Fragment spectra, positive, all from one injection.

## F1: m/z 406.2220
strong (>30%): 58.0658 [C3H8N+] 74.0970 [C4H12N+] 100.0762 [C5H10NO+] 211.1480 [C16H19+] 229.1587 [C16H21O+] 269.1895 [C19H25O+] 289.1795 [C18H25O3+] 406.2209 [precursor]
medium (5-30%): 59.0498 [C3H7O+] 60.0451 [C2H6NO+] 70.0657 [C4H8N+] 83.0495 [C5H7O+] 95.0857 [C7H11+] 97.0649 [C6H9O+] 99.0440 [C5H7O2+] 107.0856 [C8H11+] 109.0649 [C7H9O+] 109.1012 [C8H13+] 128.0704 [C6H10NO2+] 136.0616 145.1006 147.0801 [C10H11O+] 149.0956 [C10H13O+] 165.0909 [C10H13O2+] 169.1008 [C13H13+] 171.1169 212.1503 227.1425 [C16H19O+] 230.1610 251.1784 267.1734 283.1688 [C19H23O2+] 290.1815 301.1772 311.2000 [C21H27O2+ (CH5NO4 lost)] 329.1736
Annotation: Tentative composition C22H32NO6+. A better scan would help confirm this. tR 2.6 min.

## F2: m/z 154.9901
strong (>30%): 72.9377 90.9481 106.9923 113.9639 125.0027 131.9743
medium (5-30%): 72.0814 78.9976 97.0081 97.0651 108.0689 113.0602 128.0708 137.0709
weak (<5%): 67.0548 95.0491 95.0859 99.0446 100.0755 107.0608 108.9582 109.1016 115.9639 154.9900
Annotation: Likely iron adduct ion: FeC4H7N2O+. tR 2.7 min.

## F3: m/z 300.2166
strong (>30%): 74.0970 [C4H12N+] 136.0618 139.1118 [C9H15O+]
medium (5-30%): 57.0706 [C4H9+] 58.0658 [C3H8N+] 60.0449 [C2H6NO+] 79.0547 [C6H7+] 81.0707 [C6H9+] 84.0809 [C5H10N+] 85.0652 [C5H9O+] 93.0703 [C7H9+] 95.0859 [C7H11+] 99.0445 [C5H7O2+] 105.0702 [C8H9+] 107.0859 [C8H11+] 109.0649 [C7H9O+] 109.1013 [C8H13+] 119.0858 [C9H11+] 121.1013 125.0962 [C8H13O+] 126.1273 [C8H16N+] 133.1011 145.1011 147.0806 [C10H11O+] 159.1166 165.0910 [C10H13O2+] 167.1063 [C10H15O2+] 168.1381 [C10H18NO+] 169.1009 [C13H13+] 178.1224 187.1120 [C13H15O+] 197.1326 [C15H17+] 244.2057
weak (<5%): 113.0598 [C6H9O2+] 151.0611 161.0960 [C11H13O+]
Annotation: Tentative composition C16H30NO4+. tR 2.7 min.

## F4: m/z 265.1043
strong (>30%): 83.0497 [C5H7O+] 93.0703 [C7H9+] 99.0444 [C5H7O2+] 105.0701 [C8H9+] 107.0858 [C8H11+] 109.0650 [C7H9O+] 119.0855 [C9H11+] 131.0855 133.1010 149.0960 [C10H13O+] 173.1324 189.1265 265.1043 [precursor]
medium (5-30%): 60.0450 71.0497 [C4H7O+] 74.0970 81.0703 [C6H9+] 85.0652 [C5H9O+] 95.0497 [C6H7O+] 95.0859 [C7H11+] 97.0648 [C6H9O+] 109.1014 [C8H13+] 121.0647 [C8H9O+] 121.1009 123.0802 [C8H11O+] 135.0801 [C9H11O+] 136.0612 145.1009 147.0797 [C10H11O+] 147.1167 171.1160 173.0966 [C12H13O+ (H5NaO4 lost)] 191.1061 [C12H15O2+ (H3NaO3 lost)] 195.1165 205.1222 207.1008
Annotation: C12H18NaO5+; most likely C12H18O5 as [M+Na]+. No structure assigned. Another ion of the same compound would help confirm this. tR 2.7 min.

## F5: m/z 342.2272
strong (>30%): 74.0970
medium (5-30%): 57.0706 [C4H9+] 136.0618 150.0775
weak (<5%): 58.0658 75.1002 99.0444 [C5H7O2+] 285.1851
Annotation: Tentative composition C18H32NO5+. tR 2.7 min.

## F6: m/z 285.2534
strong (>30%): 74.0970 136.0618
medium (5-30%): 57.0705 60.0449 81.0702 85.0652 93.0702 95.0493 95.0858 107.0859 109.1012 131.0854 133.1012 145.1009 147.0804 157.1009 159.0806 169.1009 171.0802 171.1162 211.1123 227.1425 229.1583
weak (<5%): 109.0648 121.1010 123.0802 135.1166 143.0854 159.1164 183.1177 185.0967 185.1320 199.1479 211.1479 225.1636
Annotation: By mass alone: 109.1012 C8H13+, 95.0858 C7H11+, 85.0652 C5H9O+, 81.0702 C6H9+, 60.0449 C2H6NO+. No formula scored well. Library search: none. tR 2.7 min.

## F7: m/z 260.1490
strong (>30%): 123.0806 [C8H11O+] 136.0618 183.1017 [C10H15O3+ (C2H7NO2 lost)]
medium (5-30%): 71.0496 [C4H7O+] 81.0702 [C6H9+] 85.0650 [C5H9O+] 93.0700 [C7H9+] 95.0860 [C7H11+] 97.0647 [C6H9O+] 99.0445 [C5H7O2+] 105.0700 [C8H9+] 107.0856 [C8H11+] 109.0647 [C7H9O+] 109.1012 [C8H13+] 119.0859 [C9H11+] 121.1016 125.0592 [C7H9O2+] 133.1009 137.0958 [C9H13O+] 143.0853 [C11H11+] 145.1007 147.0803 [C10H11O+] 155.1063 [C9H15O2+] 159.0801 [C11H11O+] 159.1166 161.0957 [C11H13O+ (CH9NO4 lost)] 165.0910 [C10H13O2+ (C2H9NO3 lost)] 175.1113 184.1036 185.1317 203.1424 207.1003 220.9803
weak (<5%): 111.0803 [C7H11O+] 173.1320 203.1062
Annotation: C12H22NO5+; most likely C12H18O5 as [M+NH4]+. No structure assigned. tR 2.8 min.

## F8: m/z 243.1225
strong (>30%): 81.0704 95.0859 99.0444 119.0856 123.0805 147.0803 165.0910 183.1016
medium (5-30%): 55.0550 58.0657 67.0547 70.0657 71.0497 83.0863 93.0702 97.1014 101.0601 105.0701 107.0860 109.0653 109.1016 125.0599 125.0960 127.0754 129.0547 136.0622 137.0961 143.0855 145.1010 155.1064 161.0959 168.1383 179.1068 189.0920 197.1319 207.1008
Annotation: Losses from the precursor: 2 H2O to 207.1008, C2H4O2 to 183.1016, CH2O2 + H2O to 179.1068, C6H10O5 to 81.0704. By mass alone: 155.1064 C9H15O2+, 137.0961 C9H13O+, 129.0547 C6H9O3+, 127.0754 C7H11O2+, 125.0960 C8H13O+, 125.0599 C7H9O2+, 123.0805 C8H11O+, 119.0856 C9H11+, 109.1016 C8H13+, 109.0653 C7H9O+, 107.0860 C8H11+, 105.0701 C8H9+, 101.0601 C5H9O2+, 99.0444 C5H7O2+, 97.1014 C7H13+, 95.0859 C7H11+, 93.0702 C7H9+, 81.0704 C6H9+, 71.0497 C4H7O+, 70.0657 C4H8N+, 67.0547 C5H7+. No formula scored well. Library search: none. tR 2.8 min.

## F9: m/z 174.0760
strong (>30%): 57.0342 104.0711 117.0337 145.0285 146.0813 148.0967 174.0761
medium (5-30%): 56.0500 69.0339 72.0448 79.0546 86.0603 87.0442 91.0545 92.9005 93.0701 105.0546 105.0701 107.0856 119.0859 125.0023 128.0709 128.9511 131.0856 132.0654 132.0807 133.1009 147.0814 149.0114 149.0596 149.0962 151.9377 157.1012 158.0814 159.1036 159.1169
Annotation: Tentative composition C7H12NO4+. tR 2.8 min.

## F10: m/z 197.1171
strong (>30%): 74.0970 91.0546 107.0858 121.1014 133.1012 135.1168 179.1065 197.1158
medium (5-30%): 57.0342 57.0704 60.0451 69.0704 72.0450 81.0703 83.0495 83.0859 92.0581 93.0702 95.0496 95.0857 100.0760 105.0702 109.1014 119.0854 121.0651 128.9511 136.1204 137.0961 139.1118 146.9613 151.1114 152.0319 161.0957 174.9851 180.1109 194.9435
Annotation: Losses from the precursor: H2O to 179.1065, 2 H2O to 161.0957. By mass alone: 139.1118 C9H15O+, 137.0961 C9H13O+, 121.0651 C8H9O+, 119.0854 C9H11+, 109.1014 C8H13+, 107.0858 C8H11+, 105.0702 C8H9+, 95.0857 C7H11+, 95.0496 C6H7O+, 93.0702 C7H9+, 91.0546 C7H7+, 83.0859 C6H11+, 83.0495 C5H7O+, 81.0703 C6H9+, 74.0970 C4H12N+, 69.0704 C5H9+, 57.0704 C4H9+. Often a marker: 91.0546 (benzyl or tropylium); isomers are possible. No formula scored well. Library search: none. tR 2.8 min.

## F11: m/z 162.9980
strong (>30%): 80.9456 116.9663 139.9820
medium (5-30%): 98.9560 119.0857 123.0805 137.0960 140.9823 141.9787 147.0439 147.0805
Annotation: Reads as inorganic or metal-containing ion. tR 2.8 min.

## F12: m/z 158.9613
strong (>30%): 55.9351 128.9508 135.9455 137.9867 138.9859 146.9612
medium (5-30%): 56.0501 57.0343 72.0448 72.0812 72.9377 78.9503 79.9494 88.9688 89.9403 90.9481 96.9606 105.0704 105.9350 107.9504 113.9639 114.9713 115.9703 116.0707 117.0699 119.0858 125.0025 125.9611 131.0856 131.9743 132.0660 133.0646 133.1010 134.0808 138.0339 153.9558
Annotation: Reads as inorganic or metal-containing ion. tR 2.8 min.

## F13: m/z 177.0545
strong (>30%): 117.0338 [C8H5O+ (C2H4O2 lost)] 145.0284 [C9H5O2+ (CH4O lost)] 177.0543 [precursor]
medium (5-30%): 55.0184 [C3H3O+] 59.0499 79.0544 [C6H7+ (C4H2O3 lost)] 81.0702 88.0220 89.0387 [C7H5+ (C3H4O3 lost)] 91.0548 [C7H7+ (C3H2O3 lost)] 93.0704 [C7H9+ (C3O3 lost)] 95.0491 [C6H7O+ (C4H2O2 lost)] 95.0858 105.0698 [C8H9+ (C2O3 lost)] 107.0855 119.0497 [C8H7O+ (C2H2O2 lost)] 119.0857 121.0646 [C8H9O+ (C2O2 lost)] 121.1010 128.9507 131.0853 133.1011 135.0436 [C8H7O2+ (C2H2O lost)] 135.0799 138.1279 146.0313 146.9610 147.0444 [C9H7O2+ (CH2O lost)] 149.0112 149.0595 [C9H9O2+ (CO lost)] 149.0967 155.9748 161.0589 161.0963 161.1318 174.9844
Annotation: C10H9O3+; most likely C10H8O3 as [M+H]+. No structure assigned. tR 2.8 min.

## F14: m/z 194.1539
strong (>30%): 60.0451 [C2H6NO+] 79.0548 [C6H7+] 93.0703 [C7H9+] 107.0858 [C8H11+ (C4H9NO lost)] 135.1169 152.1433 [C10H18N+ (C2H2O lost)] 194.1540 [precursor]
medium (5-30%): 57.0706 [C4H9+] 69.0705 [C5H9+] 91.0548 [C7H7+] 94.0736 108.0891 133.1013 135.0443 136.1204 145.0284 153.1469 161.0963 177.0547 179.1066
weak (<5%): 80.0581
Annotation: C12H20NO+; most likely C12H19NO as [M+H]+. No structure assigned. tR 2.8 min.

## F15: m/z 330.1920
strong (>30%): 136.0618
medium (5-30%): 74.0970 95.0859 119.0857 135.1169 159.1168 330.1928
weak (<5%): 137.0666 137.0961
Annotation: By mass alone: 119.0857 C9H11+, 95.0859 C7H11+. No formula scored well. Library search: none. tR 2.9 min.

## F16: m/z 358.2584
strong (>30%): 74.0970
medium (5-30%): 57.0705 [C4H9+] 70.0658 75.1003 85.0653 [C5H9O+] 110.0967 136.0617 302.2477
weak (<5%): 58.0658 136.1121
Annotation: Tentative composition C19H36NO5+. tR 2.9 min.

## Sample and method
Source given for the study: environmental samples
Mass spectrometer: Q Exactive HF
Preparation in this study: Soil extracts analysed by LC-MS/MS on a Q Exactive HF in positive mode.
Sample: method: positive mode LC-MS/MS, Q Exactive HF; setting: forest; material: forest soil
Study: Tuebingen Forest Soil Meta-Metabolome
Accession: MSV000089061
